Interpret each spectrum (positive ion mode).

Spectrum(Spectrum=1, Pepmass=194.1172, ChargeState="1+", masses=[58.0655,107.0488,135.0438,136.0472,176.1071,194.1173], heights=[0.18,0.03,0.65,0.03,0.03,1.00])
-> Fragment formulas: 135.0438 C8H7O2+, 58.0655 C3H8N+. Tentatively (4-carboxyphenyl)methyl-trimethylazanium, C[N+](C)(C)Cc1ccc(C(=O)O)cc1 or a related isomer (C11H16NO2, [M]+). Estimated probability 0.52. Eluted at 1.1 min.
Ranked candidates for C11H16NO2 [M]+: (4-carboxyphenyl)methyl-trimethylazanium, C[N+](C)(C)Cc1ccc(C(=O)O)cc1: 0.39; (3-carboxyphenyl)methyl-trimethylazanium, C[N+](C)(C)Cc1cccc(C(=O)O)c1: 0.06; something else: 0.55

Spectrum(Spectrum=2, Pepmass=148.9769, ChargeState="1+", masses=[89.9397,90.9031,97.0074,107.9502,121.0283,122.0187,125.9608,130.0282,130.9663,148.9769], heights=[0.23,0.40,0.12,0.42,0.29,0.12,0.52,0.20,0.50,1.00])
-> Likely inorganic or metal-containing ion. Estimated probability 0.80. Eluted at 1.1 min.

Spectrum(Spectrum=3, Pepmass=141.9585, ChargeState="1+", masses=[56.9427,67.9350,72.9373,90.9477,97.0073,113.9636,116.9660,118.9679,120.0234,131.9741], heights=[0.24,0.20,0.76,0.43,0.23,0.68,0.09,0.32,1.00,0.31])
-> Likely inorganic or metal-containing ion. Estimated probability 0.80. Eluted at 1.2 min.

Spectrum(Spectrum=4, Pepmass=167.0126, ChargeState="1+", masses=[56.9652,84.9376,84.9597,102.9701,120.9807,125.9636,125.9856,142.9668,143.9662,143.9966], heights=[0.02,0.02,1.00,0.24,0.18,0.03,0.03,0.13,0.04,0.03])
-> Likely inorganic or metal-containing ion. Estimated probability 0.80. Eluted at 1.2 min.

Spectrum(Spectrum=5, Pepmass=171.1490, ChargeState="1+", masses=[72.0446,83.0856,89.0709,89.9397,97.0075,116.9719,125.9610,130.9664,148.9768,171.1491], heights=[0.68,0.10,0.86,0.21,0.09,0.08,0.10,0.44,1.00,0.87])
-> Best ion formula, uncertain: C9H19N2O+. Eluted at 1.2 min.

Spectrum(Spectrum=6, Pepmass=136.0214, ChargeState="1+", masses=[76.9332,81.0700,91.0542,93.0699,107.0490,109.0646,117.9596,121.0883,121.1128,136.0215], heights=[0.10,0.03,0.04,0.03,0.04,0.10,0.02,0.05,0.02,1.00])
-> Best ion formula, uncertain: C7H6NS+. This scan alone may not settle the call. Eluted at 1.2 min.

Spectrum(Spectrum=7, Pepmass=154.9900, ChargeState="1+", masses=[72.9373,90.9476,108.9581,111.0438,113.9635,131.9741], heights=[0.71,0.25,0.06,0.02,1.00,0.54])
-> Likely inorganic or metal-containing ion. Estimated probability 0.80. Eluted at 1.2 min.

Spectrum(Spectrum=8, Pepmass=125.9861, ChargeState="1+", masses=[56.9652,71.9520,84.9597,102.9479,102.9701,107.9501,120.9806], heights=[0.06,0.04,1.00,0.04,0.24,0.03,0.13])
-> Reads as calcium adduct ion (CaC3H4NO2+). Estimated probability 0.65. Eluted at 1.3 min.

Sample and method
Species: Homo sapiens
MS platform: Q Exactive
Clinical group: sleep deprivation
Time: Visit2
Material: blood plasma
Sampling clock time: 11:15
Method: C18 positive mode Q Exactive
Extract: methanol-water (4:1)
Project: ONR Primary - Human-Plasma
